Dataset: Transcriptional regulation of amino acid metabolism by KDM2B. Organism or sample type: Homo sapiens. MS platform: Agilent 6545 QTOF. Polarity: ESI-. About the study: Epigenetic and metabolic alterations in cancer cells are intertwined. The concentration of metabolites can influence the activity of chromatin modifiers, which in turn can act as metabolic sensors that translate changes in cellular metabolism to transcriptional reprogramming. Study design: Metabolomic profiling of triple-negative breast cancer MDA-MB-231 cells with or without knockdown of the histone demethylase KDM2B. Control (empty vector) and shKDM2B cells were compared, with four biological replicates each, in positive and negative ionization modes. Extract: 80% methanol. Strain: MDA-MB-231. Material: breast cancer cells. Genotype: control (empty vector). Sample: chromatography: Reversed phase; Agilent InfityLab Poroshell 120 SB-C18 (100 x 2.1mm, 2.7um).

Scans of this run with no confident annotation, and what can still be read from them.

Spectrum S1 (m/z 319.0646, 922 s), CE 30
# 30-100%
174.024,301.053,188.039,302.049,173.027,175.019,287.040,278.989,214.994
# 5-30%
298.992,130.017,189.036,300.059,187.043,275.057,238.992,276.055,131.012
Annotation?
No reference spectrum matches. Tentative formulas, best first: C15H13FN2O3P- (58% of fragment height).

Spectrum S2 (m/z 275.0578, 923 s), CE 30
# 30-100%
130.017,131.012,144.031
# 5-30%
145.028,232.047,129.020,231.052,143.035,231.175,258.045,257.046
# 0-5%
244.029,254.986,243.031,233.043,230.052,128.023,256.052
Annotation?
Probably not a sample metabolite as such: nickel adduct ion, NiC12H15N3O-.

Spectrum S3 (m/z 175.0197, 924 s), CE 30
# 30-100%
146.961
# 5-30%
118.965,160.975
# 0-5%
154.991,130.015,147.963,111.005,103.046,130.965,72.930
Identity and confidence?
Likely inorganic or metal-containing ion.

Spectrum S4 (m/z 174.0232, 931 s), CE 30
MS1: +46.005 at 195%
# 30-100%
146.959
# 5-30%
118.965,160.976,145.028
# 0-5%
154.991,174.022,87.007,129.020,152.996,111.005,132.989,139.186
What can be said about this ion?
Likely inorganic or metal-containing ion.

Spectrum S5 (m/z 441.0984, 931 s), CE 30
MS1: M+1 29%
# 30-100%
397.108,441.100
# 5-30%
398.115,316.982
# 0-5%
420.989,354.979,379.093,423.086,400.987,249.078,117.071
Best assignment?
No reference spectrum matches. Tentative formulas, best first: C14H21N2O14- (51% of fragment height).

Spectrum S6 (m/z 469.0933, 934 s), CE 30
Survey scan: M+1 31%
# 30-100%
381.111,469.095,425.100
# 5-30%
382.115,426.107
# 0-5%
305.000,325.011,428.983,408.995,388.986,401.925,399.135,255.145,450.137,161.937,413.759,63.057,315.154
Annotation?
Tentative composition C27H17O8-.
Peak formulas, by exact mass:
- 425.100 = C26H17O6- (loss of CO2)
- 381.111 = C25H17O4- (loss of C2O4)

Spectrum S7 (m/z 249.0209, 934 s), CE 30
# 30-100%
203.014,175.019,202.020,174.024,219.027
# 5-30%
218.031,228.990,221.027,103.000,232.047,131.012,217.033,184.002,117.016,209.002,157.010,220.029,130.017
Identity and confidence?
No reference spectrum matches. No confident formula. Mass differences fit CH2O2 to 203.014, C2H2O3 to 175.019.

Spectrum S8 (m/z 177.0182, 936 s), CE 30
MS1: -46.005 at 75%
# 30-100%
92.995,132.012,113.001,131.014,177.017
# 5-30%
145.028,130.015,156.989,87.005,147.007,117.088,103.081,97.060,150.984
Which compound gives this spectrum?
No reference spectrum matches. No confident formula. Mass differences fit CH2O to 147.007, CH2O2 + H2O to 113.001.

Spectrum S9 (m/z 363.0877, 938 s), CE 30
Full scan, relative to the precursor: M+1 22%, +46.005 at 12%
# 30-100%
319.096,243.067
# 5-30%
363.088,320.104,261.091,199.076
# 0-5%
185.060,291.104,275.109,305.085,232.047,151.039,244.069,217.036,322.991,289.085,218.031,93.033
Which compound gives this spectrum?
Tentative composition C21H15O6-.
Peak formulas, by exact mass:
- 363.088 = precursor
- 319.096 = C20H15O4- (loss of CO2)
- 185.060 = C12H9O2-

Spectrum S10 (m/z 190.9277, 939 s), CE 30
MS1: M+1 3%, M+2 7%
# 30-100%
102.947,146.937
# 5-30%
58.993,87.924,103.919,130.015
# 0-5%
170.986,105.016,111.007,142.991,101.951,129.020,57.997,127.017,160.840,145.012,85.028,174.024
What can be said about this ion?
Likely inorganic or metal-containing ion.

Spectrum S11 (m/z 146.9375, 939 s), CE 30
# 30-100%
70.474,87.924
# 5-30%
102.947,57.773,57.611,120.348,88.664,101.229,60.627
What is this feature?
Probably not a sample metabolite as such: iron adduct ion, FeC2H3O4-.

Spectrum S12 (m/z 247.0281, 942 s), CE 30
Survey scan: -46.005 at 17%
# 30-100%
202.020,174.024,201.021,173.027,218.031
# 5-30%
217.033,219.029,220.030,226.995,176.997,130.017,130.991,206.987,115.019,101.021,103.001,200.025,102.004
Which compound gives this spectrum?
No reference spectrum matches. No confident formula. Mass differences fit CH2O2 to 201.021, C2H2O3 to 173.027.

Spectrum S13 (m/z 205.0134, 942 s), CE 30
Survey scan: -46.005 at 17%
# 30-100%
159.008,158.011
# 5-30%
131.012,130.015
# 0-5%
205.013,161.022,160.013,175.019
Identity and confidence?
Tentative composition C10H5O5-. Another ion of the same compound would help confirm this.

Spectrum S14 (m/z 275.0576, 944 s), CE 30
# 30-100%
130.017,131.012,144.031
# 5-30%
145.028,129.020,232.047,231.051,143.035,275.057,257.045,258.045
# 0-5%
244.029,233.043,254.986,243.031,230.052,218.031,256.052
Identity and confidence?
Probably not a sample metabolite as such: nickel adduct ion, NiC12H15N3O-.

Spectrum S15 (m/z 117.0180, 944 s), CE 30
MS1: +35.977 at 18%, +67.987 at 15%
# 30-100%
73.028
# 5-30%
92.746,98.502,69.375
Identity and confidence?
Likely inorganic or metal-containing ion. This scan alone may not settle the call.

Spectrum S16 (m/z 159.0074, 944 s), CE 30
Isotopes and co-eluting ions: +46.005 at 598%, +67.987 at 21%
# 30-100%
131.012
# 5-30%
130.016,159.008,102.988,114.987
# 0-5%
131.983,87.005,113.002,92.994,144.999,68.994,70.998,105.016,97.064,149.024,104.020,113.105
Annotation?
Ion C9H3O3-, likely [M-H]- of C9H4O3; structure open.

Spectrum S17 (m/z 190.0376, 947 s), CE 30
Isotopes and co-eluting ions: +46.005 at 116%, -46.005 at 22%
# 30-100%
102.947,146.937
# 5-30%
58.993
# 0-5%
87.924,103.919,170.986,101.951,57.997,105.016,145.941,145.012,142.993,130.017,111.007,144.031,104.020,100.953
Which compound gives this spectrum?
Likely inorganic or metal-containing ion.

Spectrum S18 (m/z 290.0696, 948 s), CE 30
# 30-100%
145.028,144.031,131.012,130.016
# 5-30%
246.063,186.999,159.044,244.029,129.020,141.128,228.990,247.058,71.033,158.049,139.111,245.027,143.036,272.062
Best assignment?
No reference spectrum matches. Tentative formulas, best first: C14H13ClN3O2- (53% of fragment height).

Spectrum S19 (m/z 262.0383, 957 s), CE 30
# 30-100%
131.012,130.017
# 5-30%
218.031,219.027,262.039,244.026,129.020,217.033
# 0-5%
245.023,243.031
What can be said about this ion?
Likely metal adduct ion.

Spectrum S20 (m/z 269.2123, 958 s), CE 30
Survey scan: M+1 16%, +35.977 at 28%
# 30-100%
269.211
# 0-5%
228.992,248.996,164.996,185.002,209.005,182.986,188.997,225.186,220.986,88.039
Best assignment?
Tentative composition C16H29O3-. This scan alone may not settle the call.

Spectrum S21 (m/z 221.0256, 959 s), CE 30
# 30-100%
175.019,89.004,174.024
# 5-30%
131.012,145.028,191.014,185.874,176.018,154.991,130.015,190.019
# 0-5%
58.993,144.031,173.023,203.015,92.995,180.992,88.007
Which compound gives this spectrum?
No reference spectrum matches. No confident formula. Mass differences fit CH2O to 191.014, CH2O2 to 175.019.

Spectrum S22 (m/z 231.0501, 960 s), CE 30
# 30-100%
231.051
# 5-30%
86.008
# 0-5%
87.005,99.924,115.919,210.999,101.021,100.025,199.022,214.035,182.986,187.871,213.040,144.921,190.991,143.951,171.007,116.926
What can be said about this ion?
Likely inorganic or metal-containing ion. This scan alone may not settle the call.

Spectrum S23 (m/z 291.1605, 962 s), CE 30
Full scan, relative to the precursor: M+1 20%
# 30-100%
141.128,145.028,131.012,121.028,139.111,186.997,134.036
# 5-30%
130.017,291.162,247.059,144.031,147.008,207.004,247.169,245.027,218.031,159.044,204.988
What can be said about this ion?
Tentatively monoisononyl phthalate, CC(C)CCCCCCOC(=O)c1ccccc1C(=O)O or a related isomer (C17H24O4, [M-H]-).
Peak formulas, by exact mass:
- 247.169 = C16H23O2- (loss of CO2)
- 159.044 = C10H7O2-
- 145.028 = C9H5O2-
- 141.128 = C9H17O-
- 139.111 = C9H15O-
- 134.036 = C8H6O2-•
- 121.028 = C7H5O2-
Candidates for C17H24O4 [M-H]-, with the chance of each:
- monoisononyl phthalate, CC(C)CCCCCCOC(=O)c1ccccc1C(=O)O 23%
- 2-nonoxycarbonylbenzoic acid, CCCCCCCCCOC(=O)c1ccccc1C(=O)O 17%
- not listed 60%

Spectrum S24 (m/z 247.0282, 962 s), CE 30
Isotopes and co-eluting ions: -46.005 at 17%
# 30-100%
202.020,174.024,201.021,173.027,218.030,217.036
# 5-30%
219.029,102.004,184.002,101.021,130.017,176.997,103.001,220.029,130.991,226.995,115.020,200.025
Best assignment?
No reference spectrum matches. No confident formula. Mass differences fit CH2O2 to 201.021, C2H2O3 to 173.027.

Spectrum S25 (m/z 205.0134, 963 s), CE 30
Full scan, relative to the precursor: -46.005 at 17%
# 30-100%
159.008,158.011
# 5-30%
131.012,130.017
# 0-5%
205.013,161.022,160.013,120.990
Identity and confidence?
Tentative composition C10H5O5-. Another ion of the same compound would help confirm this.
